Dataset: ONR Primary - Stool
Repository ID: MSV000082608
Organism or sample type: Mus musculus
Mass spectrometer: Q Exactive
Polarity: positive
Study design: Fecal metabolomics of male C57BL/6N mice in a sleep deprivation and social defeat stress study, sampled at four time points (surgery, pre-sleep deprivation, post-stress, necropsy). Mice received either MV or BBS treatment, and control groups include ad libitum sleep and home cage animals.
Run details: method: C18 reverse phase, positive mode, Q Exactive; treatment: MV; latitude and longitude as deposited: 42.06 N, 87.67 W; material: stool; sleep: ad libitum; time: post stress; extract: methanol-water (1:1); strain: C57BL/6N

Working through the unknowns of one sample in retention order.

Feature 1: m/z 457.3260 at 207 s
84.081; 46 C5H10N+ / 128.070; 23 C6H10NO2+ / 130.086; 27 C6H12NO2+ / 139.112; 20 C9H15O+ / 147.113; 20 C6H15N2O2+ / 155.106; 20 C9H15O2+ / 165.127; 16 C11H17O+ / 275.200; 21 / 293.210; 100 C18H29O3+ / 311.221; 49 C18H31O4+
ID: Tentative composition C24H45N2O6+. This scan alone may not settle the call. Estimated probability 0.81.

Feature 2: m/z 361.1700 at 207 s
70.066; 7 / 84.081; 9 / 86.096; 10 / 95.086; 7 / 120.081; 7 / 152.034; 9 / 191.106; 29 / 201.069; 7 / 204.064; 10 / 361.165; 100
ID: Low-mass fragments fit 120.081 C8H10N+, 95.086 C7H11+, 86.096 C5H12N+, 84.081 C5H10N+, 70.066 C4H8N+. Often a marker: 120.081 (phenylalanine immonium), 86.096 (leucine or isoleucine immonium), 84.081 (lysine or pipecolate immonium); isomers are possible.

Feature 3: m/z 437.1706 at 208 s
72.081; 59 C4H10N+ / 84.081; 5 C5H10N+ / 296.115; 3 / 349.071; 12 C20H13O6+ (loss of C4H12N2) / 366.095; 16 / 378.097; 100 C21H16NO6+ (loss of C3H9N) / 379.101; 4 / 420.144; 77 C24H22NO6+ (loss of NH3) / 421.149; 11 / 437.169; 43 precursor
ID: Tentative composition C24H25N2O6+. Estimated probability 0.82.

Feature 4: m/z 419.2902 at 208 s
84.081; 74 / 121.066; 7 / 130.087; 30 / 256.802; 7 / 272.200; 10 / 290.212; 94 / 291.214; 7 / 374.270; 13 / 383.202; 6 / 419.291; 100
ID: Losses from the precursor: CH3NO to 374.270. Formula candidates: C24H39N2O4+ (score 0.83, explains 73%). Top candidate: [M+H]+ of C24H38N2O4. Under C24H39N2O4+: main product ions: 374.270 C23H36NO3+, 290.212 C18H28NO2+, 272.200 C18H26NO+, 130.087 C6H12NO2+, 121.066 C8H9O+, 84.081 C5H10N+.

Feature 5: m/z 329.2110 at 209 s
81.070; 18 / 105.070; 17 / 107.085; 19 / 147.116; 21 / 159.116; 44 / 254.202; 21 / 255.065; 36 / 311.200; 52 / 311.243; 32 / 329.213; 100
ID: Losses from the precursor: H2O to 311.200. Low-mass fragments fit 159.116 C12H15+, 147.116 C11H15+, 107.085 C8H11+, 105.070 C8H9+, 81.070 C6H9+.

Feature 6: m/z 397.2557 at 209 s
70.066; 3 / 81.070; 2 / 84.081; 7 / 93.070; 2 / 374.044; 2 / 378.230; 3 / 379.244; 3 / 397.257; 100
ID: Losses from the precursor: H2O to 379.244. Low-mass fragments fit 93.070 C7H9+, 84.081 C5H10N+, 81.070 C6H9+, 70.066 C4H8N+. Often a marker: 84.081 (lysine or pipecolate immonium), 70.066 (proline immonium); isomers are possible.

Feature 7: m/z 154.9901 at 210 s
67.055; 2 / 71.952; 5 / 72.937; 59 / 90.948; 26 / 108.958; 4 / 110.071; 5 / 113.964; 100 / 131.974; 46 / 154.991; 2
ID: Likely inorganic or metal-containing ion. Estimated probability 0.80.

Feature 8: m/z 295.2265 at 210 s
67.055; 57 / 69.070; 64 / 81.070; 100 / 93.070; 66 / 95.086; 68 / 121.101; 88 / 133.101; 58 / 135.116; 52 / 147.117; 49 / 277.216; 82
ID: Losses from the precursor: H2O to 277.216. Low-mass fragments fit 147.117 C11H15+, 135.116 C10H15+, 133.101 C10H13+, 121.101 C9H13+, 95.086 C7H11+, 93.070 C7H9+, 81.070 C6H9+, 69.070 C5H9+, 67.055 C5H7+.
